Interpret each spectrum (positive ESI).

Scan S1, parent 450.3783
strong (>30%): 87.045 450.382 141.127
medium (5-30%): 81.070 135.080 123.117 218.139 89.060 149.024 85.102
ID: Best ion formula, uncertain: C24H52NO6+. This ion alone may not settle the call. (p = 0.85). Elutes at 7.2 min.
Fragment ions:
  81.070 C6H9+
  85.102 C6H13+
  87.045 C4H7O2+
  123.117 C9H15+
  135.080 C9H11O+
  141.127 C9H17O+
  218.139 C10H20NO4+
  450.382 C24H52NO6+ precursor

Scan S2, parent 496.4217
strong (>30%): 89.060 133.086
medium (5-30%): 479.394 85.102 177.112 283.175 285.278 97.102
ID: Tentatively 3,6,9,12,15,18-Hexaoxadotriacontan-1-ol, CCCCCCCCCCCCCCOCCOCCOCCOCCOCCOCCO or a related isomer (C26H54O7, [M+NH4]+). Class: Organooxygen compounds. (p = 0.59). Elutes at 7.2 min.
Structure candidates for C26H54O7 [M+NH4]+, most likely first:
  3,6,9,12,15,18-Hexaoxadotriacontan-1-ol, CCCCCCCCCCCCCCOCCOCCOCCOCCOCCOCCO (59%)
  other (41%)
Fragment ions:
  85.102 C6H13+
  97.102 C7H13+
  283.175 C12H27O7+
  479.394 C26H55O7+

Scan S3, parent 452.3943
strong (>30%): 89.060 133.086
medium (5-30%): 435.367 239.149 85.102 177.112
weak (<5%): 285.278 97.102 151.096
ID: Tentatively CCCCCCCCCCCCCCOCCOCCOCCOCCOCCO or a related isomer (C24H50O6, [M+NH4]+). (p = 0.54). Elutes at 7.3 min.
Structure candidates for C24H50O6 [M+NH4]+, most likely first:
  CCCCCCCCCCCCCCOCCOCCOCCOCCOCCO (54%)
  other (46%)
Fragment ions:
  85.102 C6H13+
  97.102 C7H13+
  151.096 C6H15O4+
  239.149 C10H23O6+
  435.367 C24H51O6+

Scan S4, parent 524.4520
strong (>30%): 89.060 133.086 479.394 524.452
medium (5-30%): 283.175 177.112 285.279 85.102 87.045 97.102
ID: Tentatively CCCCCCCCCCCCCCCCOCCOCCOCCOCCOCCOCCO or a related isomer (C28H58O7, [M+NH4]+). (p = 0.50). Elutes at 7.3 min.
Structure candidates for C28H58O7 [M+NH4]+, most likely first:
  CCCCCCCCCCCCCCCCOCCOCCOCCOCCOCCOCCO (50%)
  other (50%)
Fragment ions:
  85.102 C6H13+
  87.045 C4H7O2+
  97.102 C7H13+
  283.175 C12H27O7+
  285.279 C18H37O2+
  479.394 C26H55O7+
  524.452 C28H62NO7+ precursor

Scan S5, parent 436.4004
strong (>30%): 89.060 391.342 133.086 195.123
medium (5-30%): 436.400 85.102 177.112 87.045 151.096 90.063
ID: C24H54NO5+; most likely C24H50O5 as [M+NH4]+. No structure assigned. (p = 0.82). Elutes at 7.3 min.
Structure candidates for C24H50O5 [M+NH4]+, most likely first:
  2-[2-[2-(2-hexadecoxyethoxy)ethoxy]ethoxy]ethanol, CCCCCCCCCCCCCCCCOCCOCCOCCOCCO (50%)
  other (50%)
Fragment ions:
  85.102 C6H13+
  87.045 C4H7O2+
  151.096 C6H15O4+
  195.123 C8H19O5+
  391.342 C22H47O5+
  436.400 C24H54NO5+ precursor

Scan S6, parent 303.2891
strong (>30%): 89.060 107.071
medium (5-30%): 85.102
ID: Tentatively 2-(2-tetradecoxyethoxy)ethanol, CCCCCCCCCCCCCCOCCOCCO or a related isomer (C18H38O3, [M+H]+). (p = 0.52). Elutes at 7.3 min.
Structure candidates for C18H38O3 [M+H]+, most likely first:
  2-(2-tetradecoxyethoxy)ethanol, CCCCCCCCCCCCCCOCCOCCO (52%)
  other (48%)
Fragment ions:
  85.102 C6H13+
  107.071 C4H11O3+

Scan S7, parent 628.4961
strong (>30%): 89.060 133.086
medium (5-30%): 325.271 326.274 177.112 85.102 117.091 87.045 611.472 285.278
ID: Tentatively CCCCCCCCCCCCCCOCCOCCOCCOCCOCCOCCOCCOCCOCCO or a related isomer (C32H66O10, [M+NH4]+). Class: Organooxygen compounds. (p = 0.51). Elutes at 7.3 min.
Structure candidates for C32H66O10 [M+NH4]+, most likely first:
  CCCCCCCCCCCCCCOCCOCCOCCOCCOCCOCCOCCOCCOCCO (41%)
  other (59%)
Fragment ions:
  85.102 C6H13+
  87.045 C4H7O2+
  89.060 C4H9O2+
  117.091 C6H13O2+
  133.086 C6H13O3+
  177.112 C8H17O4+
  285.278 C18H37O2+
  325.271 C20H37O3+
  611.472 C32H67O10+

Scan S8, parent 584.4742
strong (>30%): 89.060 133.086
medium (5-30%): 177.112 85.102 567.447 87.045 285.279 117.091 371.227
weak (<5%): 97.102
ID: Tentatively CCCCCCCCCCCCCCOCCOCCOCCOCCOCCOCCOCCOCCO or a related isomer (C30H62O9, [M+NH4]+). (p = 0.65). Elutes at 7.4 min.
Structure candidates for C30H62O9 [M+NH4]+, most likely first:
  CCCCCCCCCCCCCCOCCOCCOCCOCCOCCOCCOCCOCCO (65%)
  other (35%)
Fragment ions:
  85.102 C6H13+
  87.045 C4H7O2+
  89.060 C4H9O2+
  97.102 C7H13+
  117.091 C6H13O2+
  133.086 C6H13O3+
  177.112 C8H17O4+
  285.279 C18H37O2+
  371.227 C16H35O9+
  567.447 C30H63O9+

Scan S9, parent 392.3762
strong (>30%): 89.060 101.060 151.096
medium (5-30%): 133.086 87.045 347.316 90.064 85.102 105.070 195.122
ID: Tentatively 2-[2-(2-hexadecoxyethoxy)ethoxy]ethanol, CCCCCCCCCCCCCCCCOCCOCCOCCO or a related isomer (C22H46O4, [M+NH4]+). A better scan would help confirm this. (p = 0.51). Elutes at 7.4 min.
Structure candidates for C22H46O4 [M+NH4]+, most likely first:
  2-[2-(2-hexadecoxyethoxy)ethoxy]ethanol, CCCCCCCCCCCCCCCCOCCOCCOCCO (51%)
  other (49%)
Fragment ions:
  85.102 C6H13+
  87.045 C4H7O2+
  101.060 C5H9O2+
  105.070 C8H9+
  151.096 C6H15O4+
  347.316 C20H43O4+

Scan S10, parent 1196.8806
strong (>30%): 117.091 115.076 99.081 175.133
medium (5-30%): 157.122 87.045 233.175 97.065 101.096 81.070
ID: Tentatively CC(O)COC(C)COC(C)COC(C)COC(C)COC(C)COC(C)COC(C)COC(C)COC(C)COC(C)COC(C)COC(C)COC(C)COC(C)COC(C)COC(C)COC(C)COC(C)COC(C)CO (C60H122O21, [M+NH4]+). (p = 0.65). Elutes at 7.4 min.
Structure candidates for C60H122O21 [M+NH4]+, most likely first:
  CC(O)COC(C)COC(C)COC(C)COC(C)COC(C)COC(C)COC(C)COC(C)COC(C)COC(C)COC(C)COC(C)COC(C)COC(C)COC(C)COC(C)COC(C)COC(C)COC(C)CO (65%)
  other (35%)
Fragment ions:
  81.070 C6H9+
  87.045 C4H7O2+
  97.065 C6H9O+
  99.081 C6H11O+
  101.096 C6H13O+
  115.076 C6H11O2+
  117.091 C6H13O2+
  157.122 C9H17O2+
  175.133 C9H19O3+
  233.175 C12H25O4+

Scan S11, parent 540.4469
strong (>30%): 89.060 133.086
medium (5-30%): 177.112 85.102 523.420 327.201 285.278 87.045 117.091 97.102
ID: Tentatively CCCCCCCCCCCCCCOCCOCCOCCOCCOCCOCCOCCO or a related isomer (C28H58O8, [M+NH4]+). Class: Organooxygen compounds. (p = 0.53). Elutes at 7.4 min.
Structure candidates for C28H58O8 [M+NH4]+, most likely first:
  CCCCCCCCCCCCCCOCCOCCOCCOCCOCCOCCOCCO (53%)
  other (47%)
Fragment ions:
  85.102 C6H13+
  87.045 C4H7O2+
  97.102 C7H13+
  117.091 C6H13O2+
  285.278 C18H37O2+
  327.201 C14H31O8+
  523.420 C28H59O8+

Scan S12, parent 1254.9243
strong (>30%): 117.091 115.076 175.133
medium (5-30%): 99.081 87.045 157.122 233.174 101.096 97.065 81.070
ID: [M+NH4]+ of C63H128O22, probably CC(O)COC(C)COC(C)COC(C)COC(C)COC(C)COC(C)COC(C)COC(C)COC(C)COC(C)COC(C)COC(C)COC(C)COC(C)COC(C)COC(C)COC(C)COC(C)COC(C)COC(C)CO. (p = 0.76). Elutes at 7.4 min.
Structure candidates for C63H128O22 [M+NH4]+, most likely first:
  CC(O)COC(C)COC(C)COC(C)COC(C)COC(C)COC(C)COC(C)COC(C)COC(C)COC(C)COC(C)COC(C)COC(C)COC(C)COC(C)COC(C)COC(C)COC(C)COC(C)COC(C)CO (76%)
  other (24%)
Fragment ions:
  81.070 C6H9+
  87.045 C4H7O2+
  97.065 C6H9O+
  99.081 C6H11O+
  101.096 C6H13O+
  115.076 C6H11O2+
  117.091 C6H13O2+
  157.122 C9H17O2+
  175.133 C9H19O3+
  233.174 C12H25O4+

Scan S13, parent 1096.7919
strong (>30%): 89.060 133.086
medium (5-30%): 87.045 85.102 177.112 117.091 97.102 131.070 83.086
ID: Tentatively CCCCCCCCCCCCCCCCOCCOCCOCCOCCOCCOCCOCCOCCOCCOCCOCCOCCOCCOCCOCCOCCOCCOCCOCCO or a related isomer (C54H110O20, [M+NH4]+). (p = 0.51). Elutes at 7.5 min.
Structure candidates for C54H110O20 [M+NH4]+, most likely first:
  CCCCCCCCCCCCCCCCOCCOCCOCCOCCOCCOCCOCCOCCOCCOCCOCCOCCOCCOCCOCCOCCOCCOCCOCCO (36%)
  other (64%)
Fragment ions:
  83.086 C6H11+
  85.102 C6H13+
  87.045 C4H7O2+
  89.060 C4H9O2+
  97.102 C7H13+
  117.091 C6H13O2+
  131.070 C6H11O3+
  133.086 C6H13O3+
  177.112 C8H17O4+

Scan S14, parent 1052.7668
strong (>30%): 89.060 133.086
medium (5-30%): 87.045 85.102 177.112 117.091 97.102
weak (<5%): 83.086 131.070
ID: Tentatively CCCCCCCCCCCCCCCCOCCOCCOCCOCCOCCOCCOCCOCCOCCOCCOCCOCCOCCOCCOCCOCCOCCOCCO or a related isomer (C52H106O19, [M+NH4]+). Class: Organooxygen compounds. (p = 0.68). Elutes at 7.5 min.
Structure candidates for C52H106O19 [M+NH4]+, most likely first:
  CCCCCCCCCCCCCCCCOCCOCCOCCOCCOCCOCCOCCOCCOCCOCCOCCOCCOCCOCCOCCOCCOCCOCCO (68%)
  other (32%)
Fragment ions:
  83.086 C6H11+
  85.102 C6H13+
  87.045 C4H7O2+
  89.060 C4H9O2+
  97.102 C7H13+
  117.091 C6H13O2+
  131.070 C6H11O3+
  133.086 C6H13O3+
  177.112 C8H17O4+

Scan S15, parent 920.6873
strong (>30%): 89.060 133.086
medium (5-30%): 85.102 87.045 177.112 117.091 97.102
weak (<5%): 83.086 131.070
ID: Tentatively CCCCCCCCCCCCCCCCOCCOCCOCCOCCOCCOCCOCCOCCOCCOCCOCCOCCOCCOCCOCCO or a related isomer (C46H94O16, [M+NH4]+). Class: Organooxygen compounds. (p = 0.51). Elutes at 7.5 min.
Structure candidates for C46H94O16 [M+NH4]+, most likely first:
  CCCCCCCCCCCCCCCCOCCOCCOCCOCCOCCOCCOCCOCCOCCOCCOCCOCCOCCOCCOCCO (37%)
  other (63%)
Fragment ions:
  83.086 C6H11+
  85.102 C6H13+
  87.045 C4H7O2+
  89.060 C4H9O2+
  97.102 C7H13+
  117.091 C6H13O2+
  131.070 C6H11O3+
  133.086 C6H13O3+
  177.112 C8H17O4+

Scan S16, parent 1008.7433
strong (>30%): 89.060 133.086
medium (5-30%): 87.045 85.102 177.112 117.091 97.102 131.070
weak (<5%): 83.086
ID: Tentatively CCCCCCCCCCCCCCCCOCCOCCOCCOCCOCCOCCOCCOCCOCCOCCOCCOCCOCCOCCOCCOCCOCCO or a related isomer (C50H102O18, [M+NH4]+). (p = 0.56). Elutes at 7.6 min.
Structure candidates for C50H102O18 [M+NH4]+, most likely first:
  CCCCCCCCCCCCCCCCOCCOCCOCCOCCOCCOCCOCCOCCOCCOCCOCCOCCOCCOCCOCCOCCOCCO (56%)
  other (44%)
Fragment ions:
  83.086 C6H11+
  85.102 C6H13+
  87.045 C4H7O2+
  89.060 C4H9O2+
  97.102 C7H13+
  117.091 C6H13O2+
  131.070 C6H11O3+
  133.086 C6H13O3+
  177.112 C8H17O4+

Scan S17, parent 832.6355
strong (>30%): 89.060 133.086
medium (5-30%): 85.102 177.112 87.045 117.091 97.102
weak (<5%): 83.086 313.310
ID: Tentatively CCCCCCCCCCCCCCCCOCCOCCOCCOCCOCCOCCOCCOCCOCCOCCOCCOCCOCCO or a related isomer (C42H86O14, [M+NH4]+). Class: Organooxygen compounds. A better scan would help confirm this. (p = 0.51). Elutes at 7.6 min.
Fragment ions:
  83.086 C6H11+
  85.102 C6H13+
  87.045 C4H7O2+
  89.060 C4H9O2+
  97.102 C7H13+
  117.091 C6H13O2+
  133.086 C6H13O3+
  177.112 C8H17O4+
  313.310 C20H41O2+

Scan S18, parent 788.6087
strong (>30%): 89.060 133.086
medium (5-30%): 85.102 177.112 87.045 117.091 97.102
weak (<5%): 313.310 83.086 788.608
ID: Tentatively CCCCCCCCCCCCCCCCOCCOCCOCCOCCOCCOCCOCCOCCOCCOCCOCCOCCO or a related isomer (C40H82O13, [M+NH4]+). Class: Organooxygen compounds. (p = 0.52). Elutes at 7.6 min.
Structure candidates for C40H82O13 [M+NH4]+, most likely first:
  CCCCCCCCCCCCCCCCOCCOCCOCCOCCOCCOCCOCCOCCOCCOCCOCCOCCO (38%)
  CCCCCCCCC(CCCCCC)COCCOCCOCCOCCOCCOCCOCCOCCOCCOCCOCCOCCO (5%)
  CCCCCCCCCCCCC(CC)COCCOCCOCCOCCOCCOCCOCCOCCOCCOCCOCCOCCO (4%)
  other (53%)
Fragment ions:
  83.086 C6H11+
  85.102 C6H13+
  87.045 C4H7O2+
  89.060 C4H9O2+
  97.102 C7H13+
  117.091 C6H13O2+
  133.086 C6H13O3+
  177.112 C8H17O4+
  313.310 C20H41O2+
  788.608 C40H86NO13+ precursor

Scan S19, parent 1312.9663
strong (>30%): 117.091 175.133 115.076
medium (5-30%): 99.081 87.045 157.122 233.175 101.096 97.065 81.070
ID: Tentatively CC(O)COC(C)COC(C)COC(C)COC(C)COC(C)COC(C)COC(C)COC(C)COC(C)COC(C)COC(C)COC(C)COC(C)COC(C)COC(C)COC(C)COC(C)COC(C)COC(C)COC(C)COC(C)CO (C66H134O23, [M+NH4]+). (p = 0.64). Elutes at 7.6 min.
Structure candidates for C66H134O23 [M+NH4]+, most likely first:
  CC(O)COC(C)COC(C)COC(C)COC(C)COC(C)COC(C)COC(C)COC(C)COC(C)COC(C)COC(C)COC(C)COC(C)COC(C)COC(C)COC(C)COC(C)COC(C)COC(C)COC(C)COC(C)CO (64%)
  other (36%)
Fragment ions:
  81.070 C6H9+
  87.045 C4H7O2+
  97.065 C6H9O+
  99.081 C6H11O+
  101.096 C6H13O+
  115.076 C6H11O2+
  117.091 C6H13O2+
  157.122 C9H17O2+
  175.133 C9H19O3+
  233.175 C12H25O4+

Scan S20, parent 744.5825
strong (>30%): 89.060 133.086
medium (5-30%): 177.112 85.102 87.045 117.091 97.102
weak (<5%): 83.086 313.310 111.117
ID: Tentatively CCCCCCCCCCCCCCCCOCCOCCOCCOCCOCCOCCOCCOCCOCCOCCOCCO or a related isomer (C38H78O12, [M+NH4]+). Class: Organooxygen compounds. (p = 0.63). Elutes at 7.6 min.
Structure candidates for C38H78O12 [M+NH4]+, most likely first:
  CCCCCCCCCCCCCCCCOCCOCCOCCOCCOCCOCCOCCOCCOCCOCCOCCO (63%)
  other (37%)
Fragment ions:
  83.086 C6H11+
  85.102 C6H13+
  87.045 C4H7O2+
  89.060 C4H9O2+
  97.102 C7H13+
  111.117 C8H15+
  117.091 C6H13O2+
  133.086 C6H13O3+
  177.112 C8H17O4+
  313.310 C20H41O2+

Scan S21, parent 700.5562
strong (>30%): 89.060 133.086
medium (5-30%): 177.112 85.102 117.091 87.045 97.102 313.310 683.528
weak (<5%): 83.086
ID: Tentatively CCCCCCCCCCCCCCCCOCCOCCOCCOCCOCCOCCOCCOCCOCCOCCO or a related isomer (C36H74O11, [M+NH4]+). (p = 0.51). Elutes at 7.6 min.
Structure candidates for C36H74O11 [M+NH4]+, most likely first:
  CCCCCCCCCCCCCCCCOCCOCCOCCOCCOCCOCCOCCOCCOCCOCCO (51%)
  other (49%)
Fragment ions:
  83.086 C6H11+
  85.102 C6H13+
  87.045 C4H7O2+
  89.060 C4H9O2+
  97.102 C7H13+
  117.091 C6H13O2+
  133.086 C6H13O3+
  177.112 C8H17O4+
  313.310 C20H41O2+
  683.528 C36H75O11+

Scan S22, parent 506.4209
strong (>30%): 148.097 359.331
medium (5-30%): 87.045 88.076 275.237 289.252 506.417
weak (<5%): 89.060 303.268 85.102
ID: Tentative formulas, best first: C31H56NO4+, score 0.61. Under C31H56NO4+: main product ions: 359.331 C25H43O+, 303.268 C21H35O+, 289.252 C20H33O+, 275.237 C19H31O+, 148.097 C6H14NO3+, 88.076 C4H10NO+, 87.045 C4H7O2+, 85.102 C6H13+. Elutes at 7.7 min.

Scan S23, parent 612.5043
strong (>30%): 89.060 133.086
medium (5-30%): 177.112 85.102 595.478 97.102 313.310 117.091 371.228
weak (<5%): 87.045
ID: Tentatively CCCCCCCCCCCCCCCCOCCOCCOCCOCCOCCOCCOCCOCCO or a related isomer (C32H66O9, [M+NH4]+). Class: Organooxygen compounds. (p = 0.54). Elutes at 7.7 min.
Structure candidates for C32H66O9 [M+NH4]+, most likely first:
  CCCCCCCCCCCCCCCCOCCOCCOCCOCCOCCOCCOCCOCCO (54%)
  other (46%)
Fragment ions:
  85.102 C6H13+
  87.045 C4H7O2+
  97.102 C7H13+
  117.091 C6H13O2+
  313.310 C20H41O2+
  371.228 C16H35O9+
  595.478 C32H67O9+

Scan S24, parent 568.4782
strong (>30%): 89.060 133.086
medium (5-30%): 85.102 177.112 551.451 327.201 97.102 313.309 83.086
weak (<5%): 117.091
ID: Tentatively CCCCCCCCCCCCCCCCOCCOCCOCCOCCOCCOCCOCCO or a related isomer (C30H62O8, [M+NH4]+). (p = 0.70). Elutes at 7.7 min.
Structure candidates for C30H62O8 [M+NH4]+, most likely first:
  CCCCCCCCCCCCCCCCOCCOCCOCCOCCOCCOCCOCCO (70%)
  other (30%)
Fragment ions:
  83.086 C6H11+
  85.102 C6H13+
  97.102 C7H13+
  117.091 C6H13O2+
  327.201 C14H31O8+
  551.451 C30H63O8+

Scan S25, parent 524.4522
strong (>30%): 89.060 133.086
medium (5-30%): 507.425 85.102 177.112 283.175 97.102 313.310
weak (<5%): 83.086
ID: Tentatively CCCCCCCCCCCCCCCCOCCOCCOCCOCCOCCOCCO or a related isomer (C28H58O7, [M+NH4]+). Class: Organooxygen compounds. (p = 0.57). Elutes at 7.7 min.
Structure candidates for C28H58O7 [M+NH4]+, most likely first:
  CCCCCCCCCCCCCCCCOCCOCCOCCOCCOCCOCCO (57%)
  other (43%)
Fragment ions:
  83.086 C6H11+
  85.102 C6H13+
  97.102 C7H13+
  283.175 C12H27O7+
  507.425 C28H59O7+

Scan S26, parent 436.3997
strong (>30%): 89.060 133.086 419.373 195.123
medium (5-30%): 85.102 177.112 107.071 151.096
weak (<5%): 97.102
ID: [M+NH4]+ of C24H50O5; probably 2-[2-[2-(2-hexadecoxyethoxy)ethoxy]ethoxy]ethanol, CCCCCCCCCCCCCCCCOCCOCCOCCOCCO or a near isomer. Class: Organooxygen compounds. (p = 0.73). Elutes at 7.7 min.
Structure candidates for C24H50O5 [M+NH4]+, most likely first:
  2-[2-[2-(2-hexadecoxyethoxy)ethoxy]ethoxy]ethanol, CCCCCCCCCCCCCCCCOCCOCCOCCOCCO (73%)
  other (27%)
Fragment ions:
  85.102 C6H13+
  97.102 C7H13+
  107.071 C4H11O3+
  151.096 C6H15O4+
  195.123 C8H19O5+
  419.373 C24H51O5+

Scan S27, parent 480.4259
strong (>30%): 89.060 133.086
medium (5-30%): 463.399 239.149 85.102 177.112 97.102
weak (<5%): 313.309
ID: Tentatively 2-[2-[2-[2-(2-hexadecoxyethoxy)ethoxy]ethoxy]ethoxy]ethanol, CCCCCCCCCCCCCCCCOCCOCCOCCOCCOCCO or a related isomer (C26H54O6, [M+NH4]+). Class: Organooxygen compounds. (p = 0.69). Elutes at 7.7 min.
Structure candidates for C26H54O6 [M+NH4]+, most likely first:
  2-[2-[2-[2-(2-hexadecoxyethoxy)ethoxy]ethoxy]ethoxy]ethanol, CCCCCCCCCCCCCCCCOCCOCCOCCOCCOCCO (69%)
  other (31%)
Fragment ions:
  85.102 C6H13+
  97.102 C7H13+
  239.149 C10H23O6+
  463.399 C26H55O6+

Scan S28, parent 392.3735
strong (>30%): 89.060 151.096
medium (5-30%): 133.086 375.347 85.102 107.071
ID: Tentatively 2-[2-(2-hexadecoxyethoxy)ethoxy]ethanol, CCCCCCCCCCCCCCCCOCCOCCOCCO or a related isomer (C22H46O4, [M+NH4]+). A better scan would help confirm this. (p = 0.66). Elutes at 7.7 min.
Structure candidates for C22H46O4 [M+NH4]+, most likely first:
  2-[2-(2-hexadecoxyethoxy)ethoxy]ethanol, CCCCCCCCCCCCCCCCOCCOCCOCCO (66%)
  other (34%)
Fragment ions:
  85.102 C6H13+
  107.071 C4H11O3+
  151.096 C6H15O4+
  375.347 C22H47O4+

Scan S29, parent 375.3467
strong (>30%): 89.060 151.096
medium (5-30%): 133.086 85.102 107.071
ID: [M+H]+ of C22H46O4; probably 2-[2-(2-hexadecoxyethoxy)ethoxy]ethanol, CCCCCCCCCCCCCCCCOCCOCCOCCO or a near isomer. Class: Organooxygen compounds. (p = 0.71). Elutes at 7.7 min.
Structure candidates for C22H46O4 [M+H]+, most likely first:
  2-[2-(2-hexadecoxyethoxy)ethoxy]ethanol, CCCCCCCCCCCCCCCCOCCOCCOCCO (71%)
  other (29%)
Fragment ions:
  85.102 C6H13+
  107.071 C4H11O3+
  151.096 C6H15O4+

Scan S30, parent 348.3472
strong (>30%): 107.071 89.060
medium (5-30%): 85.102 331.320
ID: C20H46NO3+; most likely C20H42O3 as [M+NH4]+. No structure assigned. (p = 0.79). Elutes at 7.7 min.
Structure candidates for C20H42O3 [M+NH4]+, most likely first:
  2-(2-hexadecoxyethoxy)ethanol, CCCCCCCCCCCCCCCCOCCOCCO (45%)
  other (55%)
Fragment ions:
  85.102 C6H13+
  107.071 C4H11O3+
  331.320 C20H43O3+

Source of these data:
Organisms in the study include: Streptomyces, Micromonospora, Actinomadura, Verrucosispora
Acquired on: Q Exactive
Study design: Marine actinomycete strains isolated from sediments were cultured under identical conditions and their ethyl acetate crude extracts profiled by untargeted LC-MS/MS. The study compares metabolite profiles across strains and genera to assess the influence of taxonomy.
This injection: extract: ethyl acetate; strain: PTE-009; method: Q Exactive, C18, positive mode; time: 7 days; medium: medium A1; material: bacterial culture crude extract
Data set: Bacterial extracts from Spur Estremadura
